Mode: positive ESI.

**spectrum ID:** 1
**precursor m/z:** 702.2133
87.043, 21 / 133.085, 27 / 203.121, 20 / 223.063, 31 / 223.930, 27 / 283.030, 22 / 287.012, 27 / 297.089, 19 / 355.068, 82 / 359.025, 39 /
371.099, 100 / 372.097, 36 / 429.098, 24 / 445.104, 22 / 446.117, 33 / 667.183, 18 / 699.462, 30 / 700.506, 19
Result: Reads as siloxane background ion. This scan alone may not settle the call. (p = 0.93). It comes off at 8.7 min.

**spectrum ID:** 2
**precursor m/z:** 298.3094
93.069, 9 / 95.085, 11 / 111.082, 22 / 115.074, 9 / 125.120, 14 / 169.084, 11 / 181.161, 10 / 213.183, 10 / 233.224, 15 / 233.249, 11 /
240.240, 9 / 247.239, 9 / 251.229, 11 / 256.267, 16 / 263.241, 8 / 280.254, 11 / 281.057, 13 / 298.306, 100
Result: No annotation. It comes off at 8.6 min.

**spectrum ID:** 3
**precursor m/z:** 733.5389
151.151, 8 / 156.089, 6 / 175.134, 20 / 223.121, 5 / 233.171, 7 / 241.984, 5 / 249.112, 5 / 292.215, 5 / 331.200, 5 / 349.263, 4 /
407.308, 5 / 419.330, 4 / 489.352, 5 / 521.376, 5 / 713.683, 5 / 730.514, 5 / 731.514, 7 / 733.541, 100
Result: Tentative composition C38H78NaO11+. Another ion of the same compound would help confirm this. It comes off at 8.5 min.

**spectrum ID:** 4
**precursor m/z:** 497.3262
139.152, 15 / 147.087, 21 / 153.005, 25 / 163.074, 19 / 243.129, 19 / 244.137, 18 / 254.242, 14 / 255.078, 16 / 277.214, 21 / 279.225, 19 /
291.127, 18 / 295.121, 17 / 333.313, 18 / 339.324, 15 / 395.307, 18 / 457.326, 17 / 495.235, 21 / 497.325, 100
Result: Tentative composition C31H45O5+. This scan alone may not settle the call. It comes off at 8.8 min.

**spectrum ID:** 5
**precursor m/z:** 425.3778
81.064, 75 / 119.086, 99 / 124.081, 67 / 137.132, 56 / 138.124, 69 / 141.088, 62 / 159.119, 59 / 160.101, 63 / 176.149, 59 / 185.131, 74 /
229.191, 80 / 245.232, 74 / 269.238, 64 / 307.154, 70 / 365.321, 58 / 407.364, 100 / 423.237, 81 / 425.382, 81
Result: Small ions: 119.086 C9H11+. It comes off at 8.8 min.

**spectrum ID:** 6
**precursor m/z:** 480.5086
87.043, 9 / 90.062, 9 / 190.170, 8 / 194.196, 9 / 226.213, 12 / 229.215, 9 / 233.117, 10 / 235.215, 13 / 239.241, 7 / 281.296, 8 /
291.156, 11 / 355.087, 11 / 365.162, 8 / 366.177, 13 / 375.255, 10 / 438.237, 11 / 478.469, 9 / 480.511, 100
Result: Tentative composition C32H66NO+. This scan alone may not settle the call. It comes off at 8.9 min.

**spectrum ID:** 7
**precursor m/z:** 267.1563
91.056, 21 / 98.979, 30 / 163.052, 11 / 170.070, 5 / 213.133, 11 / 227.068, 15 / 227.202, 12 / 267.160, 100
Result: Tentative composition C15H23O4+. This scan alone may not settle the call. It comes off at 8.6 min.

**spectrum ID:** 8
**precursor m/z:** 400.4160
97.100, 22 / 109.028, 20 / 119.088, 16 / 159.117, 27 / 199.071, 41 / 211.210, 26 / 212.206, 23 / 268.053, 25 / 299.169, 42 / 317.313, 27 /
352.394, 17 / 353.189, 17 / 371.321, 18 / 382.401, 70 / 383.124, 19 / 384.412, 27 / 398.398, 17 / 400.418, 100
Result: Small ions: 159.117 C12H15+, 97.100 C7H13+. It comes off at 8.9 min.

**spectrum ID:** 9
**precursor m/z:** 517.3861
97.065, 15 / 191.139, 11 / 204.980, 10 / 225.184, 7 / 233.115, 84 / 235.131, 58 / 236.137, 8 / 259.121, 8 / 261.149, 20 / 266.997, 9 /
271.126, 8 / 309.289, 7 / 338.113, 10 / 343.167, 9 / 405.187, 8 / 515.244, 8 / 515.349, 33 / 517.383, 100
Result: C30H54NaO5+; most likely C30H54O5 as [M+Na]+. No structure assigned. This scan alone may not settle the call. (p = 0.82). It comes off at 8.8 min.
Fragment ions: 517.383 C30H54NaO5+ precursor; 261.149 C16H21O3+; 191.139 C11H20NaO+; 97.065 C6H9O+

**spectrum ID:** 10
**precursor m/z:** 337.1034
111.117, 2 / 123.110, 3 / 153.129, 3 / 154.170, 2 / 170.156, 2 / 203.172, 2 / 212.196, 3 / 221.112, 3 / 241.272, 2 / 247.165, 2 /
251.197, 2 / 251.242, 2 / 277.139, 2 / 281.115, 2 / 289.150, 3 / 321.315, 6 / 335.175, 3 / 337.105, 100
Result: Tentative composition C18H18NaO5+. This scan alone may not settle the call. It comes off at 8.5 min.

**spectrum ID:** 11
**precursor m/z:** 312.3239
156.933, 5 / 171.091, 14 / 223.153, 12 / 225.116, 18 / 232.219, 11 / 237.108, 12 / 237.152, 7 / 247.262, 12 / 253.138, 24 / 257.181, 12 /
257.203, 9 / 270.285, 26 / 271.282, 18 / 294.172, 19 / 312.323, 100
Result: Tentative composition C20H42NO+. This scan alone may not settle the call. It comes off at 8.9 min.

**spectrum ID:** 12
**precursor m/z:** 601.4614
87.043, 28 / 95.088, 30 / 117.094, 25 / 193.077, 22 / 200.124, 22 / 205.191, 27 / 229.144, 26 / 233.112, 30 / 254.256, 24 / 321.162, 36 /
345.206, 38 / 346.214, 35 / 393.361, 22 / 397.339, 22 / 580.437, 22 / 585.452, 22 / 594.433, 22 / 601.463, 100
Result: Tentative composition C32H66NaO8+. Another ion of the same compound would help confirm this. Much of the strong signal is not assigned to this ion. It comes off at 8.6 min.

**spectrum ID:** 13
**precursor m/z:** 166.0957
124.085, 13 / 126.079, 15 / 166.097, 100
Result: Tentative composition C8H12N3O+. This scan alone may not settle the call. (p = 0.74). It comes off at 8.9 min.

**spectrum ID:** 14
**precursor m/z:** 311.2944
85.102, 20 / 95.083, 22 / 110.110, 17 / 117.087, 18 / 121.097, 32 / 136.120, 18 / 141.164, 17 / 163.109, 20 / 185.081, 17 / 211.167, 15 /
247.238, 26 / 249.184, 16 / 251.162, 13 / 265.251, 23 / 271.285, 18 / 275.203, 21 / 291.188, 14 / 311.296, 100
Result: Tentative composition C20H39O2+. Much of the strong signal is not assigned to this ion. It comes off at 8.8 min.

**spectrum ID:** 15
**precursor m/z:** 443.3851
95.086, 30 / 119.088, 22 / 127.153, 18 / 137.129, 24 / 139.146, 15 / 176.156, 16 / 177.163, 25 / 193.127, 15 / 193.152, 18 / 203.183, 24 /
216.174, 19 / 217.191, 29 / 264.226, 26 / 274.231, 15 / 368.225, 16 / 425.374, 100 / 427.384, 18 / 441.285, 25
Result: Composition C30H51O2+; not identified further. This scan alone may not settle the call. Much of the strong signal is not assigned to this ion. It comes off at 8.7 min.

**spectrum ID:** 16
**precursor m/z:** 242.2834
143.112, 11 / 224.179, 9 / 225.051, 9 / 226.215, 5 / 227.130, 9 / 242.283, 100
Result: Composition C16H36N+; not identified further. It comes off at 8.5 min.

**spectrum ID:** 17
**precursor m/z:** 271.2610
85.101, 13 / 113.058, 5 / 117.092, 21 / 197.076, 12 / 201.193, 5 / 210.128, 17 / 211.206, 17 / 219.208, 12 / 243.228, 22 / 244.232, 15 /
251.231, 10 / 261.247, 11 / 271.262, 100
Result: Composition C17H35O2+; not identified further. This scan alone may not settle the call. It comes off at 8.6 min.

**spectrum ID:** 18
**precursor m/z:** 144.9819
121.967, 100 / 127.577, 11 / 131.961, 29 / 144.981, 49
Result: Tentative composition C5H2N2NaS+. This scan alone may not settle the call. Much of the strong signal is not assigned to this ion. It comes off at 8.5 min.

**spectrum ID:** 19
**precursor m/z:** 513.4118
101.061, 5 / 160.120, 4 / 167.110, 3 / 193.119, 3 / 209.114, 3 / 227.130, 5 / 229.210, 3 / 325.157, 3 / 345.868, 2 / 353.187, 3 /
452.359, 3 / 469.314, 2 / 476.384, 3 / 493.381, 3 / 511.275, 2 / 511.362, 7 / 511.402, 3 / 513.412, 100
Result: Composition C28H58NaO6+; not identified further. Another ion of the same compound would help confirm this. It comes off at 8.6 min.

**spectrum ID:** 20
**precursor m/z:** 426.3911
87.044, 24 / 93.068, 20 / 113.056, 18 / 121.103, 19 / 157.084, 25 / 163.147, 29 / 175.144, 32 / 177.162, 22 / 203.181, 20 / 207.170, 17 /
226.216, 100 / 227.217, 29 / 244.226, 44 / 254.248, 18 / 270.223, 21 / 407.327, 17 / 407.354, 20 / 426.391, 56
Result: Tentative composition C26H52NO3+. This scan alone may not settle the call. It comes off at 8.7 min.

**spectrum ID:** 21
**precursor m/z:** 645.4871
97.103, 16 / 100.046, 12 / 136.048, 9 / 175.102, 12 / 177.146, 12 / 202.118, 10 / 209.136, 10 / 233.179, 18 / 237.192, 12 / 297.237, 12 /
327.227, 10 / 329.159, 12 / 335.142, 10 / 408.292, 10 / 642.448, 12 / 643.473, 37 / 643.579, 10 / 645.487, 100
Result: Tentative composition C34H70NaO9+. Another ion of the same compound would help confirm this. It comes off at 8.6 min.

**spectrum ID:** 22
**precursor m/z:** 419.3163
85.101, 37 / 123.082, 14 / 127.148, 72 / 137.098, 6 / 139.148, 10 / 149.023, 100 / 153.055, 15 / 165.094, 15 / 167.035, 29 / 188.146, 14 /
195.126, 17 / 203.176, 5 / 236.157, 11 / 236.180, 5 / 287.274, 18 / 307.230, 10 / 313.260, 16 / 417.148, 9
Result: C26H43O4+; most likely C26H42O4 as [M+H]+. No structure assigned. Class: Benzene and substituted derivatives. (p = 0.87). It comes off at 8.8 min.
Fragment ions: 287.274 C21H35+; 153.055 C8H9O3+; 149.023 C8H5O3+; 139.148 C10H19+; 127.148 C9H19+; 85.101 C6H13+
Ranked candidates for C26H42O4 [M+H]+: 0.26 Diisononyl phthalate, CC(C)CCCCCCOC(=O)c1ccccc1C(=O)OCCCCCCC(C)C; 0.06 Bis(3,5,5-trimethylhexyl) phthalate, CC(CCOC(=O)c1ccccc1C(=O)OCCC(C)CC(C)(C)C)CC(C)(C)C; 0.05 Octyl decyl phthalate, CCCCCCCCCCOC(=O)c1ccccc1C(=O)OCCCCCCCC; 0.04 bis(4,5,5-trimethylhexyl) benzene-1,2-dicarboxylate, CC(CCCOC(=O)c1ccccc1C(=O)OCCCC(C)C(C)(C)C)C(C)(C)C; 0.59 none of these

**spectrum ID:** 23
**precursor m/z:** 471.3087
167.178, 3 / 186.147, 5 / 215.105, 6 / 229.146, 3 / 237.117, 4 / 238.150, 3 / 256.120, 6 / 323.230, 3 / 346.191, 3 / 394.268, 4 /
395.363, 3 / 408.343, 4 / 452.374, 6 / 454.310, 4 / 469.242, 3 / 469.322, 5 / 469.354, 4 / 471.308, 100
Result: Tentative composition C27H44NaO5+. Another ion of the same compound would help confirm this. It comes off at 8.8 min.

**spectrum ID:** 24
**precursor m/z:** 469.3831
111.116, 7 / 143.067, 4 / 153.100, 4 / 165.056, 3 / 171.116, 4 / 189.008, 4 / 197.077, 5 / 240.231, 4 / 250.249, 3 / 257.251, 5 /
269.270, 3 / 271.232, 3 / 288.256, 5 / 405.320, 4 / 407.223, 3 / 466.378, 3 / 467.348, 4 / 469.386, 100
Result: Tentative composition C26H54NaO5+. Another ion of the same compound would help confirm this. It comes off at 8.6 min.

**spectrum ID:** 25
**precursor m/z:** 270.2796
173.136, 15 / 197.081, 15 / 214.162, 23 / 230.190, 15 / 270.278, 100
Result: Tentative composition C17H36NO+. This scan alone may not settle the call. It comes off at 8.8 min.

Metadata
Source: Homo sapiens
Acquired on: maXis
Preparation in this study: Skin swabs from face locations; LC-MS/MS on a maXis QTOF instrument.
Treatment: Colgate facial cleanser
Material: facial skin swab
Time: day 1, 0 hours after first use
Data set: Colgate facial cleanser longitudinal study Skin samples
